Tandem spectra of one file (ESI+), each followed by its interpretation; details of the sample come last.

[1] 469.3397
469.3382: 100 <precursor>
451.3275: 69 <C24H43N4O4+ loss of H2O>
433.3176: 7 <C24H41N4O3+ loss of 2 H2O>
431.1505: 2
307.1286: 5
290.1022: 5
243.1703: 3 <C12H23N2O3+>
227.1754: 4 <C12H23N2O2+>
226.1437: 4 <C12H20NO3+>
215.1846: 33
100.1125: 3
Best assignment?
Best ion formula, uncertain: C24H45N4O5+. (p = 0.81). It comes off at 520 s.

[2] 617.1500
617.1473: 94 <precursor>
575.9522: 4
559.3090: 23
542.4824: 4
471.0898: 5 <C21H20NaO11+>
440.2174: 4
405.8606: 6
405.8448: 6
405.8295: 5
401.4566: 4
349.6578: 4
343.8948: 4
331.0997: 100 <C12H20NaO9+>
309.0365: 9 <C15H10NaO6+>
308.0292: 5
185.0415: 7 <C6H10NaO5+>
169.0469: 4 <C6H10NaO4+>
155.9870: 4
Annotation?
Tentatively kaempferol-3-O-rutinoside, CC1OC(OCC2OC(Oc3c(-c4ccc(O)cc4)oc4cc(O)cc(O)c4c3=O)C(O)C(O)C2O)C(O)C(O)C1O or a related isomer (C27H30O15, [M+Na]+). (p = 0.58). It comes off at 526 s.
Possible structures for C27H30O15 [M+Na]+ (probability): kaempferol-3-O-rutinoside, CC1OC(OCC2OC(Oc3c(-c4ccc(O)cc4)oc4cc(O)cc(O)c4c3=O)C(O)C(O)C2O)C(O)C(O)C1O, p=0.58; CC1OC(OCC2OC(Oc3c(-c4ccc(O)c(O)c4)oc4cccc(O)c4c3=O)C(O)C(O)C2O)C(O)C(O)C1O, p=0.08; Datiscetin-3-O-rutinoside, CC1OC(OCC2OC(Oc3c(-c4ccccc4O)oc4cc(O)cc(O)c4c3=O)C(O)C(O)C2O)C(O)C(O)C1O, p=0.07; something else, p=0.27

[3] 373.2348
373.2331: 7 <precursor>
355.2223: 26 <C18H31N2O5+ loss of H2O>
355.1375: 3
337.2118: 46 <C18H29N2O4+ loss of 2 H2O>
337.1068: 5
325.1069: 10
323.0907: 4
307.0963: 5
293.0808: 6
245.1857: 6 <C12H25N2O3+>
228.1593: 44 <C12H22NO3+>
227.1752: 8 <C12H23N2O2+>
219.0653: 5
210.1487: 100 <C12H20NO2+>
201.0545: 12 <C12H9O3+>
182.1540: 3
137.0597: 32 <C8H9O2+>
100.1125: 4
Best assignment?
[M+H]+ of C18H32N2O6; best candidate, uncertain: O=C(O)CCCCC(=O)NCCCCCCNC(=O)CCCCC(=O)O. (p = 0.64). It comes off at 528 s.
Possible structures for C18H32N2O6 [M+H]+ (probability): O=C(O)CCCCC(=O)NCCCCCCNC(=O)CCCCC(=O)O, p=0.64; CC1(C)OC(=O)N(CCCCCCN2C(=O)OC(C)(C)C2(C)O)C1(C)O, p=0.04; something else, p=0.32

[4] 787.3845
575.2646: 36
547.2693: 23
531.2750: 10
511.2670: 10
467.2765: 14
389.1851: 100
361.1902: 30
325.1869: 18
297.1557: 9
290.1168: 45
269.1608: 4
262.1221: 10
226.1185: 6 <C10H16N3O3+>
213.1232: 31 <C10H17N2O3+>
198.0872: 9 <C8H12N3O3+>
179.0848: 5
159.0917: 6 <C10H11N2+>
70.0658: 23 <C4H8N+>
What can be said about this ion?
Best ion formula, uncertain: C37H55N8O9S+. (p = 0.58). It comes off at 529 s.

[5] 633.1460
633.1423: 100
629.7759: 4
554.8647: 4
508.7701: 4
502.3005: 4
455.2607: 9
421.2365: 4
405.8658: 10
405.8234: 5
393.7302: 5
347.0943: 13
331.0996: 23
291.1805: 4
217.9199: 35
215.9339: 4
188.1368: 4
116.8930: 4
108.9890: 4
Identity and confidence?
Best ion formula, uncertain: C27H30NaO16+. This scan alone may not settle the call. It comes off at 534 s.

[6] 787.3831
575.2644: 34
547.2692: 23
531.2750: 11
511.2661: 7
467.2757: 12
399.2027: 8
389.1849: 100
361.1900: 28
325.1866: 21
297.1552: 15
290.1167: 49
273.0900: 5
262.1218: 11
226.1183: 6 <C10H16N3O3+>
213.1233: 28
198.0873: 15 <C8H12N3O3+>
179.0847: 6 <C6H15N2O2S+>
70.0658: 23 <C4H8N+>
What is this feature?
Best ion formula, uncertain: C37H55N8O9S+. (p = 0.58). It comes off at 538 s.

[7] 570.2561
519.9993: 3
415.0138: 3
405.3442: 5
405.3320: 5
405.3168: 5
405.3014: 5
366.7090: 3
337.9111: 4
299.8950: 3
245.9597: 3
219.1014: 100 <C13H15O3+>
215.7727: 3
203.8532: 3
189.0913: 4 <C12H13O2+>
180.9173: 4
167.9273: 3
90.9579: 3
78.9144: 3
Best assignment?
Likely formula C27H36O12 ([M+NH4]+, ion C27H40NO12+). (p = 0.85). It comes off at 548 s.
Possible structures for C27H36O12 [M+NH4]+ (probability): COc1cc2c(cc1OC1OC(CO)C(O)C(O)C1O)C(c1cc(OC)c(O)c(OC)c1)C(CO)C(CO)C2, p=0.09; 5'-Methoxyisolariciresinol 3alpha-O-beta-glucopyranoside, COc1cc2c(cc1O)C(c1cc(OC)c(O)c(OC)c1)C(COC1OC(CO)C(O)C(O)C1O)C(CO)C2, p=0.08; COc1cc2c(cc1O)C(c1cc(OC)c(O)c(OC)c1)C(CO)C(COC1OC(CO)C(O)C(O)C1O)C2, p=0.05; something else, p=0.78

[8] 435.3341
435.3327: 100 <precursor>
417.3221: 8 <C24H41N4O2+ loss of H2O>
336.2279: 48 <C18H30N3O3+ loss of C6H13N>
335.2440: 7 <C18H31N4O2+>
228.1593: 9 <C12H22NO3+>
226.1912: 36 <C12H24N3O+>
210.1488: 91 <C12H20NO2+>
209.1648: 77 <C12H21N2O+>
182.1539: 8 <C11H20NO+>
139.0865: 4 <C7H11N2O+>
128.0707: 4 <C6H10NO2+>
100.1124: 11 <C6H14N+>
Annotation?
Likely formula C24H42N4O3 ([M+H]+, ion C24H43N4O3+). (p = 0.74). It comes off at 548 s.

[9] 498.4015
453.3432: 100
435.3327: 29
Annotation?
Precursor loses C2H7N to 453.3432. It comes off at 555 s.

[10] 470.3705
453.3432: 100 <C24H45N4O4+ loss of NH3>
435.3329: 22 <C24H43N4O3+ loss of H2O + NH3>
What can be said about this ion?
Best ion formula, uncertain: C24H48N5O4+. This spectrum alone may not be enough to confirm it. (p = 0.52). It comes off at 555 s.

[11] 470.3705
453.3432: 100 <C24H45N4O4+ loss of NH3>
435.3326: 24 <C24H43N4O3+ loss of H2O + NH3>
336.2278: 3
215.8736: 21
209.1648: 3
What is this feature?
Best ion formula, uncertain: C24H48N5O4+. This spectrum alone may not be enough to confirm it. (p = 0.68). It comes off at 564 s.

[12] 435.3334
435.3326: 100 <precursor>
417.3220: 9 <C24H41N4O2+ loss of H2O>
336.2279: 48 <C18H30N3O3+ loss of C6H13N>
335.2439: 8 <C18H31N4O2+>
228.1593: 10 <C12H22NO3+>
226.1912: 34 <C12H24N3O+>
210.1487: 89 <C12H20NO2+>
209.1647: 76 <C12H21N2O+>
182.1539: 8 <C11H20NO+>
139.0865: 4 <C7H11N2O+>
128.0707: 4 <C6H10NO2+>
100.1124: 9 <C6H14N+>
Which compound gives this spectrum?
Likely formula C24H42N4O3 ([M+H]+, ion C24H43N4O3+). (p = 0.74). It comes off at 564 s.

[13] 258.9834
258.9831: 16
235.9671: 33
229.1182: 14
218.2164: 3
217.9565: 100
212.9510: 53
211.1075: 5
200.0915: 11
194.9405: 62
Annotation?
Reads as inorganic or metal-containing ion. (p = 0.80). It comes off at 566 s.

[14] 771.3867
656.6721: 4
656.3221: 7
559.2690: 11
531.2747: 14
515.2796: 15
435.2707: 4
405.4814: 4
405.4444: 4
399.3387: 4 <C26H43N2O+>
399.2014: 6
382.1759: 5
373.1899: 100
274.1216: 50
246.1267: 6 <C10H20N3O2S+>
216.0853: 56
213.1232: 49 <C10H17N2O3+>
118.0686: 30 <C5H12NS+>
70.0658: 5 <C4H8N+>
Which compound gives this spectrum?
Likely formula C37H54N8O8S ([M+H]+, ion C37H55N8O8S+). (p = 0.72). It comes off at 568 s.
Possible structures for C37H54N8O8S [M+H]+ (probability): CNC(CCSC)C(=O)NC(CCC(N)=O)C(=O)NC(C(=O)NC(Cc1c[nH]c2ccccc12)C(=O)N1CCCC1C(=O)N1CCCC1C(=O)O)C(C)C (in silico), p=0.11; something else, p=0.89

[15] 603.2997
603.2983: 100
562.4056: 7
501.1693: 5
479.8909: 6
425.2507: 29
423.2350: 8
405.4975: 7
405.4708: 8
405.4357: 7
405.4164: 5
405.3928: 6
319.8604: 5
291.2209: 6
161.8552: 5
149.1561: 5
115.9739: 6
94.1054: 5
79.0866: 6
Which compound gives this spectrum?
Precursor loses C6H12O6 to 423.2350. It comes off at 572 s.

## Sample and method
Species: Euploea core
Instrument: Q Exactive
Study design: Untargeted metabolomics of a gut segment (midgut, MG1) from the butterfly Euploea core.
Data set: Euploeacore ECMG1gutsegment untargeted mzxml
Keywords: euploea core
MassIVE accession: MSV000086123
